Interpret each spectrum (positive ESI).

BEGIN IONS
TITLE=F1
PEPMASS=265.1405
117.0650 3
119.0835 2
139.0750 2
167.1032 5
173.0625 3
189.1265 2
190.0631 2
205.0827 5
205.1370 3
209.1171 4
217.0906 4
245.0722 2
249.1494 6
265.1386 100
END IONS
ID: Losses from the precursor: C6H10O4 to 119.0835. Low-mass fragments fit 117.0650 C4H9N2O2+. No confident formula. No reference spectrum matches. Elutes at 188 s.

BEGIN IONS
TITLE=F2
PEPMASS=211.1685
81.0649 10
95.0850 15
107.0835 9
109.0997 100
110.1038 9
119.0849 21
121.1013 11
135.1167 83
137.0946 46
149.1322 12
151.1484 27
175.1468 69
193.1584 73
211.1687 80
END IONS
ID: The ion is C13H23O2+. May be an in-source fragment. Elutes at 188 s.
Peak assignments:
- 95.0850 C7H11+
- 121.1013 C9H13+ loss of C4H10O2
- 135.1167 C10H15+ loss of C3H8O2
- 149.1322 C11H17+ loss of C2H6O2
- 151.1484 C11H19+ loss of C2H4O2
- 175.1468 C13H19+ loss of 2 H2O
- 193.1584 C13H21O+ loss of H2O
- 211.1687 C13H23O2+ (precursor)

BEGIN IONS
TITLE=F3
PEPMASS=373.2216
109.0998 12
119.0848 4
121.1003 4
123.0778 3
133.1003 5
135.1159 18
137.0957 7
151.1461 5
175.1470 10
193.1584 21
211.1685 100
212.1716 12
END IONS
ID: Tentatively CC1=C(CCC(C)OC2OC(CO)C(O)C(O)C2O)C(C)(C)CC(=O)C1 or a related isomer (C19H32O7, [M+H]+). Likely class: Fatty Acyls. Elutes at 188 s.
Peak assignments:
- 119.0848 C9H11+
- 121.1003 C9H13+
- 133.1003 C10H13+
- 135.1159 C10H15+
- 137.0957 C9H13O+
- 175.1470 C13H19+
- 193.1584 C13H21O+
- 211.1685 C13H23O2+
Possible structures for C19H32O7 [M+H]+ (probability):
- CC1=C(CCC(C)OC2OC(CO)C(O)C(O)C2O)C(C)(C)CC(=O)C1 0.56
- other 0.44

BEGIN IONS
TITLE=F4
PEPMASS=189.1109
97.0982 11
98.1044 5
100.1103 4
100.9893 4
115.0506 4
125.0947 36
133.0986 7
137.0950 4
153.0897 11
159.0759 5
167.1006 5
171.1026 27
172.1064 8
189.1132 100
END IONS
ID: The ion is C9H17O4+. This scan alone may not settle the call. Elutes at 189 s.

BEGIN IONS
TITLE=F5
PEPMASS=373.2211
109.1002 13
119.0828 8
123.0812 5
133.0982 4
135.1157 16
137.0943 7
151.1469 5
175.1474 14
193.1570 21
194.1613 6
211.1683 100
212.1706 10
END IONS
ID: Tentatively CC1=C(CCC(C)OC2OC(CO)C(O)C(O)C2O)C(C)(C)CC(=O)C1 or a related isomer (C19H32O7, [M+H]+). Likely class: Fatty Acyls. Elutes at 189 s.
Peak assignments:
- 109.1002 C8H13+
- 123.0812 C8H11O+
- 135.1157 C10H15+
- 151.1469 C11H19+
- 175.1474 C13H19+
- 211.1683 C13H23O2+
Possible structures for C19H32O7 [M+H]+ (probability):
- CC1=C(CCC(C)OC2OC(CO)C(O)C(O)C2O)C(C)(C)CC(=O)C1 0.56
- other 0.44

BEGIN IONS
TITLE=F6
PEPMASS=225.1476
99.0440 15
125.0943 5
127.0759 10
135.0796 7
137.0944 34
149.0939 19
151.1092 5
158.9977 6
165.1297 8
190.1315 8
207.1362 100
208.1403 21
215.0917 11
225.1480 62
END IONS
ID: The ion is C13H21O3+. This scan alone may not settle the call. Elutes at 190 s.
Peak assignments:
- 99.0440 C5H7O2+
- 127.0759 C7H11O2+ loss of C6H10O
- 135.0796 C9H11O+ loss of C4H10O2
- 207.1362 C13H19O2+ loss of H2O
- 225.1480 C13H21O3+ (precursor)

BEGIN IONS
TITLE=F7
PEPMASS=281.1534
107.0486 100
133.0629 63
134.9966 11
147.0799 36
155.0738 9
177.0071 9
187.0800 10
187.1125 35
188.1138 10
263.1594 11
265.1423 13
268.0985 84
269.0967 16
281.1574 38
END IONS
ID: Ion formula probably C19H21O2+. May be an in-source fragment. Elutes at 191 s.

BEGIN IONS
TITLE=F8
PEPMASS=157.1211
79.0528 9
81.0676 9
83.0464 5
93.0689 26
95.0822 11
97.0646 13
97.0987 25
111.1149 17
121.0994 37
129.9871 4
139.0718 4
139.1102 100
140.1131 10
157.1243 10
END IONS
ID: Ion formula probably C9H17O2+. May be an in-source fragment. Elutes at 192 s.

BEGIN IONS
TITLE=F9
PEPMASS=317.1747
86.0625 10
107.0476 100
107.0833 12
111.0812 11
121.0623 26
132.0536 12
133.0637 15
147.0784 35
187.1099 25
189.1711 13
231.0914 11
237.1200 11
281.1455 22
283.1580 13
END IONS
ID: The ion is C19H25O4+. This scan alone may not settle the call. Much of the strong signal is not assigned to this ion. Elutes at 192 s.

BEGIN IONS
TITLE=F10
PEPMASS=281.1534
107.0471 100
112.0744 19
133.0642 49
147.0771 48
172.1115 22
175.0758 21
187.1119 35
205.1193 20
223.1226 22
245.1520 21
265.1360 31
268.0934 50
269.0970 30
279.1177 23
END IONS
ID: Ion formula probably C19H21O2+. May be an in-source fragment. Much of the strong signal is not assigned to this ion. Elutes at 192 s.

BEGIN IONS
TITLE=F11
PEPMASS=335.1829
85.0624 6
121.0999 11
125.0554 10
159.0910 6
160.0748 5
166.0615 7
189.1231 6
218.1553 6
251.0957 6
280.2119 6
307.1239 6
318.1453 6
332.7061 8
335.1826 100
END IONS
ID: Ion formula probably C19H27O5+. This scan alone may not settle the call. Elutes at 194 s.

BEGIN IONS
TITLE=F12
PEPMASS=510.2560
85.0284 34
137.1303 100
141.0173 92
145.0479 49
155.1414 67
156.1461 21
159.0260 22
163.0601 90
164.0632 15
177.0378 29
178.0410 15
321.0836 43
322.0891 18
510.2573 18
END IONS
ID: Ion formula probably C22H40NO12+. This ion alone may not settle the call. Elutes at 195 s.

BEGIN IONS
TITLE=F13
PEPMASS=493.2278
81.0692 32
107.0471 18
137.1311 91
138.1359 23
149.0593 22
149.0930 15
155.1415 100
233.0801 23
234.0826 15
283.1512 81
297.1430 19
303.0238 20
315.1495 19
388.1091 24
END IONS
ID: Ion formula probably C22H37O12+. This scan alone may not settle the call. Elutes at 196 s.

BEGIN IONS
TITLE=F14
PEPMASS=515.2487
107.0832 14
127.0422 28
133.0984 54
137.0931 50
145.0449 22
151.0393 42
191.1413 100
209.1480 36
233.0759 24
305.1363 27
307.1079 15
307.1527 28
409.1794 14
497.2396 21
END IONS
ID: Losses from the precursor: H2O to 497.2396, C12H20O10 to 191.1413. No confident formula. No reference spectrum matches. Elutes at 199 s.

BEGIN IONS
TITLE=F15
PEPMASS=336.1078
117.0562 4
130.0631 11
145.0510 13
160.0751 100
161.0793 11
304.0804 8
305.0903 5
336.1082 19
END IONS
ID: Tentatively COn1cc(CC2(O)C(=O)OC3C(O)COC32O)c2ccccc21 or a related isomer (C16H17NO7, [M+H]+). Elutes at 201 s.
Peak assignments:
- 145.0510 C9H7NO+•
- 160.0751 C10H10NO+
- 304.0804 C15H14NO6+ loss of CH4O
- 336.1082 C16H18NO7+ (precursor)
Possible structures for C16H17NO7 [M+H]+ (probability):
- COn1cc(CC2(O)C(=O)OC3C(O)COC32O)c2ccccc21 0.54
- other 0.46

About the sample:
Species: Homo sapiens
Instrument: maXis
Preparation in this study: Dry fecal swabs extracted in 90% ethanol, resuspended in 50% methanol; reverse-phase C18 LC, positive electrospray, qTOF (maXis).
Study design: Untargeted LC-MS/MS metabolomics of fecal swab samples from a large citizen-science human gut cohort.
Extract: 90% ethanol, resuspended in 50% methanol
Material: feces
Project: AmericanGut3K dataset
Repository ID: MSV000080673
